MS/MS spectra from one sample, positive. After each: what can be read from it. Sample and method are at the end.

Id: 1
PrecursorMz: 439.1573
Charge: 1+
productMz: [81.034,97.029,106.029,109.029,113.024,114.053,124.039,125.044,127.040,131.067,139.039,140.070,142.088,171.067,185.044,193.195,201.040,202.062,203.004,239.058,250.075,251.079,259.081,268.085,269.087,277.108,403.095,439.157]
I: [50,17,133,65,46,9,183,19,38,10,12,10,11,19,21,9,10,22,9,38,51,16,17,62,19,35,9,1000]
Ion formula probably C16H27N2O12+. Another ion of the same compound would help confirm this. Retention 1.8 min.
Peak assignments: 439.157 C16H27N2O12+ (precursor); 259.081 C11H15O7+; 239.058 C14H9NO3+•; 203.004 C3H7O10+; 202.062 C12H10O3+•; 201.040 C8H9O6+; 171.067 C11H9NO+•; 139.039 C7H7O3+; 124.039 C6H6NO2+; 113.024 C5H5O3+; 109.029 C6H5O2+; 106.029 C6H4NO+; 97.029 C5H5O2+; 81.034 C5H5O+

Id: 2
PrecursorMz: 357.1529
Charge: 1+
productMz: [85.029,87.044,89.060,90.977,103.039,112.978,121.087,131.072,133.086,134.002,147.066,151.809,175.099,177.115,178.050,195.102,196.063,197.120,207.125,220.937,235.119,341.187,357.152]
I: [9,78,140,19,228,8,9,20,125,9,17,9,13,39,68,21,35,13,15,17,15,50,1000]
Low-mass fragments fit 147.066 C7H7N4+, 133.086 C6H13O3+, 103.039 C4H7O3+, 89.060 C4H9O2+, 87.044 C4H7O2+. Commonly read as 133.086 (polyethylene glycol unit), 89.060 (polyethylene glycol unit), though other structures fit. Retention 1.8 min.

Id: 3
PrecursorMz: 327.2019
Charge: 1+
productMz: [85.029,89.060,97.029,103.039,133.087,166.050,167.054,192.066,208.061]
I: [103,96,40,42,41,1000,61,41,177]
Ion formula probably C14H31O8+. Another ion of the same compound would help confirm this. Much of the strong signal is not assigned to this ion. Retention 1.8 min.

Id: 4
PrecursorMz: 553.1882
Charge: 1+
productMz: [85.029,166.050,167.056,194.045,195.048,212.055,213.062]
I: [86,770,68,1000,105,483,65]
[M+NH4]+ of C21H29NO15; a weak lead is DIBOA dihexose, COc1ccc2c(c1)OC(OC1OC(CO)C(O)C(OC3OC(CO)C(O)C(O)C3O)C1O)C(=O)N2O or something close to it. Class: Benzoxazines. Retention 1.8 min.
Peak assignments: 212.055 C9H10NO5+; 194.045 C9H8NO4+; 166.050 C8H8NO3+; 85.029 C4H5O2+
Possible structures for C21H29NO15 [M+NH4]+ (probability): 0.26 DIBOA dihexose, COc1ccc2c(c1)OC(OC1OC(CO)C(O)C(OC3OC(CO)C(O)C(O)C3O)C1O)C(=O)N2O; 0.13 COc1ccc2c(c1)OC(OC1OC(CO)C(O)C(O)C1O)C(=O)N2OC1OC(CO)C(O)C(O)C1O; 0.05 COc1ccc2c(c1)OC(OC1OC(COC3OC(CO)C(O)C(O)C3O)C(O)C(O)C1O)C(=O)N2O (in silico); 0.03 COc1ccc2c(c1)OC(OC1OC(CO)C(OC3OC(CO)C(O)C(O)C3O)C(O)C1O)C(=O)N2O (in silico); 0.03 DIMBOA + O-Hex-Hex, COc1ccc2c(c1)OC(OC1OC(CO)C(O)C(O)C1OC1OC(CO)C(O)C(O)C1O)C(=O)N2O (in silico); 0.50 none of these

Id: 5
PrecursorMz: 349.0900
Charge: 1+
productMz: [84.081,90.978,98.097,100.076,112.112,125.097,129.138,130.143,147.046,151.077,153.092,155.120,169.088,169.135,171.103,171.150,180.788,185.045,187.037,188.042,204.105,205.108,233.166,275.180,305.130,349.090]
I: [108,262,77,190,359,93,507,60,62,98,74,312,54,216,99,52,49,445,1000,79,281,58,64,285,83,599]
Precursor loses C6H10O5 to 187.037. Low-mass fragments fit 129.138 C7H17N2+, 112.112 C7H14N+. Retention 1.8 min.

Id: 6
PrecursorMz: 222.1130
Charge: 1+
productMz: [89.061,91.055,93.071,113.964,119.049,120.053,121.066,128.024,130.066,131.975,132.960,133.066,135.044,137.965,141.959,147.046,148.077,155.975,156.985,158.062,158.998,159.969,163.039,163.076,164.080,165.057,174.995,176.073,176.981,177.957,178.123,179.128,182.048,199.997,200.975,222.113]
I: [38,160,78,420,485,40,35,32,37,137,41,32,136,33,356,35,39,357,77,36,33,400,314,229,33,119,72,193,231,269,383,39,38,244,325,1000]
Ion formula probably C12H16NO3+. Retention 1.8 min.

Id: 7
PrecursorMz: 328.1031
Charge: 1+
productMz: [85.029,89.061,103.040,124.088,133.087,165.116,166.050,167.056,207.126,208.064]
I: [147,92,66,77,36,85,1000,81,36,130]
Ion formula probably C14H18NO8+. Another ion of the same compound would help confirm this. Retention 1.8 min.
Peak assignments: 166.050 C8H8NO3+; 103.040 C4H7O3+; 89.061 C4H9O2+; 85.029 C4H5O2+

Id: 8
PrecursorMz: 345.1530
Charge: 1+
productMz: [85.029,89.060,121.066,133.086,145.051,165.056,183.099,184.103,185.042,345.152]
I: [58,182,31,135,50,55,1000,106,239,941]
Ion C14H26NaO8+, likely [M+Na]+ of C14H26O8; structure open. Retention 1.9 min.
Peak assignments: 345.152 C14H26NaO8+ (precursor); 185.042 C6H10NaO5+; 183.099 C8H16NaO3+; 133.086 C6H13O3+; 89.060 C4H9O2+; 85.029 C4H5O2+

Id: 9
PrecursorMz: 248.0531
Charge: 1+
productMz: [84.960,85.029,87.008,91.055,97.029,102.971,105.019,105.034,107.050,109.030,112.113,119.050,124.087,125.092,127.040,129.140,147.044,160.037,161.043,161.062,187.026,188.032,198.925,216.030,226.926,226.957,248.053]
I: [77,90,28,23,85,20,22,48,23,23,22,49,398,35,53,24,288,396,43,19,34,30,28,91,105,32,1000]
Ion C10H11NNaO5+, likely [M+Na]+ of C10H11NO5; structure open. Another ion of the same compound would help confirm this. Retention 1.9 min.
Peak assignments: 248.053 C10H11NNaO5+ (precursor); 188.032 C8H7NNaO3+; 160.037 C7H7NNaO2+; 147.044 C9H7O2+; 127.040 C7H6NNa+•; 107.050 C7H7O+; 105.034 C7H5O+; 97.029 C5H5O2+; 91.055 C7H7+; 87.008 C3H3O3+; 85.029 C4H5O2+

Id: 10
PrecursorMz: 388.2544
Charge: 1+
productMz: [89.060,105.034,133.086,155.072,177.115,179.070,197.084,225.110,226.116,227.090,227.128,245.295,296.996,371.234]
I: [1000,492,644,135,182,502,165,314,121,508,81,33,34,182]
Likely Octaethylene glycol, OCCOCCOCCOCCOCCOCCOCCOCCO (C16H34O9, [M+NH4]+). Class: Organooxygen compounds. Retention 1.9 min.
Peak assignments: 179.070 C10H11O3+; 177.115 C11H15NO+•; 133.086 C6H13O3+ from *CCOCCOCCO; 105.034 C7H5O+; 89.060 C4H9O2+ from *CCOCCO
Possible structures for C16H34O9 [M+NH4]+ (probability): 0.75 Octaethylene glycol, OCCOCCOCCOCCOCCOCCOCCOCCO; 0.25 none of these

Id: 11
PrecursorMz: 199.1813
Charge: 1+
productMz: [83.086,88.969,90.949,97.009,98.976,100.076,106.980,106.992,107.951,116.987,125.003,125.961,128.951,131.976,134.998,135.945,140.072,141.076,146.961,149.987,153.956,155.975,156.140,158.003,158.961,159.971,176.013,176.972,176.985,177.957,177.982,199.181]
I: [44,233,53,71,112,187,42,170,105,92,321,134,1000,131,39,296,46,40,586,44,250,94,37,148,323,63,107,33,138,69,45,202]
Ion formula probably C11H23N2O+. The call may need more than this one scan. Much of the strong signal is not assigned to this ion. Retention 1.9 min.

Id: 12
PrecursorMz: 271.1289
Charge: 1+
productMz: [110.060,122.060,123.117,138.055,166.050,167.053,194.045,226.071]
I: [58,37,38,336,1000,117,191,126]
Ion formula probably C12H19N2O5+. Retention 1.9 min.
Peak assignments: 226.071 C10H12NO5+; 194.045 C9H8NO4+; 166.050 C8H8NO3+; 138.055 C7H8NO2+; 110.060 C6H8NO+
Possible structures for C12H15NO5 [M+NH4]+ (probability): 0.11 CCOC1Oc2cc(OC)ccc2N(OC)C1=O (in silico); 0.89 none of these

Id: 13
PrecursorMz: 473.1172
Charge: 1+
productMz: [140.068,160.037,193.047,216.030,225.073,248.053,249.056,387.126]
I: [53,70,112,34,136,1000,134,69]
Ion formula probably C20H22N2NaO10+. Retention 1.9 min.
Peak assignments: 248.053 C10H11NNaO5+; 225.073 C9H14NaO5+; 193.047 C8H10NaO4+; 160.037 C7H7NNaO2+; 140.068 C5H11NNaO2+

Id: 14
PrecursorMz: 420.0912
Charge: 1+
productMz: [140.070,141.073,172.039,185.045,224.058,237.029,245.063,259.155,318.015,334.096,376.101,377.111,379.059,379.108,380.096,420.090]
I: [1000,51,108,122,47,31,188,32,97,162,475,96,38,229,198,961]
Ion C17H19NNaO10+, likely [M+Na]+ of C17H19NO10; structure open. A better scan would help confirm this. Retention 1.9 min.
Peak assignments: 420.090 C17H19NNaO10+ (precursor); 376.101 C16H19NNaO8+; 245.063 C8H14NaO7+; 185.045 C8H9O5+; 172.039 C10H6NO2+; 140.070 C7H10NO2+
Possible structures for C17H19NO10 [M+Na]+ (probability): 0.11 O=C(O)CC(=O)OCC1OC(OC2C(O)=Nc3ccccc32)C(O)C(O)C1O (in silico); 0.03 O=C(O)CC(=O)OCC1OC(Oc2cc3cc[nH]c3cc2O)C(O)C(O)C1O; 0.86 none of these

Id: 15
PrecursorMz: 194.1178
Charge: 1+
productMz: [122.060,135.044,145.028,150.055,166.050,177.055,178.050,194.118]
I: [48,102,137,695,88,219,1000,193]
Ion formula probably C11H16NO2+. Much of the strong signal is not assigned to this ion. Retention 1.9 min.

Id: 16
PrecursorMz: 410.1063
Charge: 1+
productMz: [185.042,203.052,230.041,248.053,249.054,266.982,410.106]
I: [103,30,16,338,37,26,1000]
[M+Na]+ of C16H21NO10; a weak lead is COc1ccc2c(c1OC)OC(OC1OC(CO)C(O)C(O)C1O)C(=O)N2 or something close to it. Retention 1.9 min.
Peak assignments: 410.106 C16H21NNaO10+ (precursor); 248.053 C10H11NNaO5+; 203.052 C6H12NaO6+; 185.042 C6H10NaO5+
Possible structures for C16H21NO10 [M+Na]+ (probability): 0.42 COc1ccc2c(c1OC)OC(OC1OC(CO)C(O)C(O)C1O)C(=O)N2; 0.03 CON1C(=O)C(OC2OC(CO)C(O)C(O)C2O)Oc2cc(CO)ccc21; 0.55 none of these

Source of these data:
Species: Zea mays
Mass spectrometer: Q-Exactive
Preparation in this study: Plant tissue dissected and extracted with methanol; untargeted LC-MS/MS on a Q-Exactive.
Sample: material: corn plant tissue; treatment: untreated control; extract: methanol
Dataset: Corn-Bacillus Interaction V
